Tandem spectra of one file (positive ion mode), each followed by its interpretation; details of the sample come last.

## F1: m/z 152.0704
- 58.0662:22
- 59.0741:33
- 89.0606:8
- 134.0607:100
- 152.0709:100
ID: Low-mass fragments fit 89.0606 C4H9O2+, 58.0662 C3H8N+. Observed at 3.6 min.

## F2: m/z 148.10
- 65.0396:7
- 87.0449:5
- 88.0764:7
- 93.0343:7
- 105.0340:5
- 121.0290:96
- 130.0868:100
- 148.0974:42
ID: No confident match or formula. Observed at 3.3 min.

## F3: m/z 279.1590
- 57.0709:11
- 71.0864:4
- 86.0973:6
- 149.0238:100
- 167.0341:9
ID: Low-mass fragments fit 86.0973 C5H12N+, 57.0709 C4H9+. Observed at 3.3 min.

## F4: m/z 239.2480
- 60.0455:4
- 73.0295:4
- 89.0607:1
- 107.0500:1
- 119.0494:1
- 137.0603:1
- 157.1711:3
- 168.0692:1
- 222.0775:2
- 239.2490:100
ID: Low-mass fragments fit 157.1711 C9H21N2+. Observed at 3.5 min.

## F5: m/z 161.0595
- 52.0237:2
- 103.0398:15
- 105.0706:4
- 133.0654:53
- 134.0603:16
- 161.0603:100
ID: Low-mass fragments fit 105.0706 C8H9+. Observed at 3.5 min.

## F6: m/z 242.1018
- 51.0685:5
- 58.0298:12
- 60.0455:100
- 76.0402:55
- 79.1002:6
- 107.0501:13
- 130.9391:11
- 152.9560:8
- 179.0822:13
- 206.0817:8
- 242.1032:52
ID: Low-mass fragments fit 107.0501 C7H7O+, 76.0402 C2H6NO2+, 60.0455 C2H6NO+. Observed at 3.5 min.

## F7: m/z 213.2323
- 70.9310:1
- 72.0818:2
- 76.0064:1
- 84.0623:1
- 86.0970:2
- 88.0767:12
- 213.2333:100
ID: Low-mass fragments fit 86.0970 C5H12N+, 72.0818 C4H10N+. Observed at 3.5 min.

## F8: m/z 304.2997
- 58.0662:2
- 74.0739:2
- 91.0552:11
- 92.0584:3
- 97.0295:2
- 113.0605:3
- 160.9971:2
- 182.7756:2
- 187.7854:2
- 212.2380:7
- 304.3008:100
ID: Low-mass fragments fit 97.0295 C5H5O2+, 91.0552 C7H7+, 58.0662 C3H8N+. Observed at 3.3 min.

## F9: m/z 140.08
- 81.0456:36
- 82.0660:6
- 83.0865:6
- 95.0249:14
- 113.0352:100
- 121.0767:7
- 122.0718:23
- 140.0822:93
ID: No annotation. Observed at 3.4 min.

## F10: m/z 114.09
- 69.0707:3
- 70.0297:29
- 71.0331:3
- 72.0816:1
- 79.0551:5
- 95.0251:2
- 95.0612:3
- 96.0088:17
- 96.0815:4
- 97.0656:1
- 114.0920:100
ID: No confident match or formula. Observed at 3.2 min.

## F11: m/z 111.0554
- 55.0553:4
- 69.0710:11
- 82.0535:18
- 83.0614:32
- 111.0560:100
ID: Low-mass fragments fit 83.0614 C4H7N2+, 55.0553 C4H7+. Observed at 3.5 min.

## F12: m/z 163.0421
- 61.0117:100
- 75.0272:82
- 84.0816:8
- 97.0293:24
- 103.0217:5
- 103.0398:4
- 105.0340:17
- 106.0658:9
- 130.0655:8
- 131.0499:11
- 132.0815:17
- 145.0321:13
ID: Low-mass fragments fit 84.0816 C5H10N+. Observed at 3.2 min.

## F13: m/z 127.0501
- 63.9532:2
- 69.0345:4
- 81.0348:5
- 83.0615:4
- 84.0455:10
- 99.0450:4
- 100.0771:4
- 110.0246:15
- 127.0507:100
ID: Low-mass fragments fit 110.0246 C5H4NO2+, 99.0450 C5H7O2+, 84.0455 C4H6NO+. Observed at 3.6 min.

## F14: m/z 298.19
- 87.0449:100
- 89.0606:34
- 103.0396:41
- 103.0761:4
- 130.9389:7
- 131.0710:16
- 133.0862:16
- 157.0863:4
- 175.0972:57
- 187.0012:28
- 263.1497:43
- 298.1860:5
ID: Low-mass fragments fit 89.0606 C4H9O2+, 87.0449 C4H7O2+. Observed at 3.5 min.

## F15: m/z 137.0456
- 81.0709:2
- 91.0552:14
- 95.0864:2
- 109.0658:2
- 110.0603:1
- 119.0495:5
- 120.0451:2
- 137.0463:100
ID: No annotation. Observed at 3.4 min.

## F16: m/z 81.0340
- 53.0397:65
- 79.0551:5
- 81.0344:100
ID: Unassigned. Observed at 3.2 min.

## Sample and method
Instrument: Q Exactive
Preparation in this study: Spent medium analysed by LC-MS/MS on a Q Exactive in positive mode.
Sample metadata: material: spent medium; treatment: no bacteria (control); method: Q Exactive, positive mode, LC-MS/MS; run type: medium control
Project: Avena isolates exudates uptake
Tags: Avena, isolates, exudates, uptake
MassIVE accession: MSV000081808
